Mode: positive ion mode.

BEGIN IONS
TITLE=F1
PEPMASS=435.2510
95.087 17 C7H11+
98.986 29
107.086 9 C8H11+
109.103 14 C8H13+
133.101 9 C10H13+
155.011 60 C3H8O5P+
173.020 13
263.237 27 C18H31O+
337.274 100 C21H37O3+ (H3PO4 lost)
338.277 20
END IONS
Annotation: Tentatively the lipid LPA 18:2 (C21H39O7P, [M+H]+). (p = 0.58). Retention 429 s.

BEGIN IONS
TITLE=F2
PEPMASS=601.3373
98.987 3
155.012 11 C3H8O5P+
173.020 3
261.038 4 C6H14O9P+
267.270 3
335.074 3
341.305 100 C21H41O3+
342.308 26
343.313 4
END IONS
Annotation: Likely the lipid LPI 18:0 (C27H53O12P, [M+H]+). (p = 0.78). Retention 444 s.

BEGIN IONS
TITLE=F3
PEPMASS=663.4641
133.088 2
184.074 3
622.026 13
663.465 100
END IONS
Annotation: Tentative composition C33H68NaO11+. This ion alone may not settle the call. Retention 485 s.

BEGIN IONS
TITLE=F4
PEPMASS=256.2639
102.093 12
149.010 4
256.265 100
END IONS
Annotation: The ion is C16H34NO+. This scan alone may not settle the call. Retention 497 s.

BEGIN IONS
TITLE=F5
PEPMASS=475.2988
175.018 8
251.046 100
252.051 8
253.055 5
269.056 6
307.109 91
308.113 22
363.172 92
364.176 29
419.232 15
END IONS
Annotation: Tentative composition C28H44O4P+. This scan alone may not settle the call. Retention 499 s.

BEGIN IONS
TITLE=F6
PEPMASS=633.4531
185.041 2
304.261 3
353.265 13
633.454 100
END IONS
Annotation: Tentative composition C32H66NaO10+. This ion alone may not settle the call. Retention 507 s.

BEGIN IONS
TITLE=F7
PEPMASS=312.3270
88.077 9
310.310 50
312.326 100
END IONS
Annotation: The ion is C20H42NO+. This scan alone may not settle the call. Retention 565 s.

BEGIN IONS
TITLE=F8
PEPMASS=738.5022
120.966 6
123.117 5 C9H15+
164.009 18 C2H8NNaO4P+
575.502 8 C35H68NaO4+
597.487 12 C37H66NaO4+
599.500 9
601.520 100 C37H70NaO4+
602.523 28
695.459 5
738.502 14 precursor
END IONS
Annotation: Ion C39H74NNaO8P+, likely [M+Na]+ of C39H74NO8P; structure open. (p = 0.84). Retention 568 s.

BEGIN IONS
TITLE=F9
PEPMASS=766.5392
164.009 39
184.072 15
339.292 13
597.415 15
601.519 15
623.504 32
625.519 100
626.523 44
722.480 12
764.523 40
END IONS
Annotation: The ion is C43H77NO8P+. Retention 570 s.

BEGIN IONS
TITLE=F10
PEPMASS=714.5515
250.252 12
262.253 100 C18H32N+
263.256 20
280.264 15 C18H34NO+
516.479 24 C34H62NO2+
517.482 9
534.489 21 C34H64NO3+
535.491 8
575.505 21 C37H67O4+
696.541 9 C40H74NO8+ (H2O lost)
END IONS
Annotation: Tentatively the lipid HexCer 34:2;O3 (C40H75NO9, [M+H]+). (p = 0.52). Retention 595 s.

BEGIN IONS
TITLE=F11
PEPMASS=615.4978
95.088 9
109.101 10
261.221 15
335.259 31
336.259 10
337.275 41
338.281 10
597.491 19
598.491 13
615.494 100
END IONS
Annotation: By mass alone: 109.101 C8H13+. Retention 595 s.

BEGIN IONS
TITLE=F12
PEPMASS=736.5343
184.074 2
263.235 2 C16H32NaO+
265.256 1
306.279 2 C18H37NNaO+
339.292 1 C21H39O3+
575.499 1
601.519 20
733.595 2
734.597 2
736.533 100 precursor
END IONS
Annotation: Tentatively the lipid HexCer 34:2;O3 (C40H75NO9, [M+Na]+). This scan alone may not settle the call. (p = 0.56). Retention 597 s.

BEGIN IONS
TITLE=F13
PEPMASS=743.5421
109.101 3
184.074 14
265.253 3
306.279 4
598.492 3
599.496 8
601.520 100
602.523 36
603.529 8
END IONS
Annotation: The ion is C41H77NO8P+. Likely class: Glycerophospholipids. What was isolated is the M+1 isotope of that ion. (p = 0.94). Retention 609 s.

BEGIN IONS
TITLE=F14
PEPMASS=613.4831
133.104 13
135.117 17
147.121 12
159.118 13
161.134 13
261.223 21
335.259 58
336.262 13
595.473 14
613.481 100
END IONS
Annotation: Losses from the precursor: H2O to 595.473. By mass alone: 159.118 C12H15+, 135.117 C10H15+. Retention 610 s.

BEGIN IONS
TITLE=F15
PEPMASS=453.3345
187.037 100 C9H8NaO3+
188.039 12
453.336 15 precursor
END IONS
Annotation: Tentative composition C28H46NaO3+. This ion alone may not settle the call. (p = 0.70). Retention 643 s.

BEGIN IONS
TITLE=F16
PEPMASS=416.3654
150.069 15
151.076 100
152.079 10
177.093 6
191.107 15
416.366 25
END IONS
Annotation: Candidate ion formulas, none certain: C24H51NO2P+ (63% of fragment height). Retention 652 s.

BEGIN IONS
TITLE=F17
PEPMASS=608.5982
224.239 12 C15H30N+
236.237 100 C16H30N+
237.239 16
250.255 8 C17H32N+
254.248 17 C16H32NO+
590.579 6
591.598 3
END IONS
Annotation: Tentatively the lipid Cer 39:1;O2 (C39H77NO3, [M+H]+). (p = 0.66). Retention 657 s.

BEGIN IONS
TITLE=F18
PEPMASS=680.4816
439.203 21
495.266 81 C30H40O4P+
496.270 38
551.330 99 C34H48O4P+
552.333 29
607.392 100 C38H56O4P+ (C4H11N lost)
608.398 36
609.397 7
663.456 56 C42H64O4P+ (NH3 lost)
664.457 48
END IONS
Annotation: Likely Tris(2,4-di-tert-butylphenyl)phosphate, CC(C)(C)c1ccc(OP(=O)(Oc2ccc(C(C)(C)C)cc2C(C)(C)C)Oc2ccc(C(C)(C)C)cc2C(C)(C)C)c(C(C)(C)C)c1 (C42H63O4P, [M+NH4]+). (p = 0.83). Retention 709 s.
Candidates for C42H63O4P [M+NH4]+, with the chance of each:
0.83 Tris(2,4-di-tert-butylphenyl)phosphate, CC(C)(C)c1ccc(OP(=O)(Oc2ccc(C(C)(C)C)cc2C(C)(C)C)Oc2ccc(C(C)(C)C)cc2C(C)(C)C)c(C(C)(C)C)c1
0.17 other

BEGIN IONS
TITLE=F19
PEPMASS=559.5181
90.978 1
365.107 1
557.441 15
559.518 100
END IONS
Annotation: The ion is C34H68N2NaO2+. This ion alone may not settle the call. Retention 716 s.

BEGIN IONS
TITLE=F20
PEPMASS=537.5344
281.295 18
282.280 100 C18H36NO+
283.283 24
299.306 26 C18H39N2O+
300.311 6
537.538 4 precursor
END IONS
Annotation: Tentatively N-[2-(hexadecanoylamino)ethyl]hexadecanamide, CCCCCCCCCCCCCCCC(=O)NCCNC(=O)CCCCCCCCCCCCCCC or a related isomer (C34H68N2O2, [M+H]+). This scan alone may not settle the call. (p = 0.55). Retention 718 s.
Candidates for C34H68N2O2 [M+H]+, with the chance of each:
0.55 N-[2-(hexadecanoylamino)ethyl]hexadecanamide, CCCCCCCCCCCCCCCC(=O)NCCNC(=O)CCCCCCCCCCCCCCC
0.45 other

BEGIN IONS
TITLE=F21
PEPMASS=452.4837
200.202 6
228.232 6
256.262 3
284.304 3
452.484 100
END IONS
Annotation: Ion C30H62NO+, likely [M+H]+ of C30H61NO; structure open. Retention 728 s.

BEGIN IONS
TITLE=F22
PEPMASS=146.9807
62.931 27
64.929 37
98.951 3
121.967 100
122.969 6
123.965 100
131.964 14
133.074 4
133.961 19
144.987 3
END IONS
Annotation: Reads as inorganic or metal-containing ion. (p = 0.80). Retention 789 s.

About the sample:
Source given for the study: food metagenome
MS platform: maXis
Extract: ethanol
Material: food and beverage
Method: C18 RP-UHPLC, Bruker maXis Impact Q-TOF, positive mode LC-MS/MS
Project: Global Foodomics dataset 3500
Keywords: food
Accession: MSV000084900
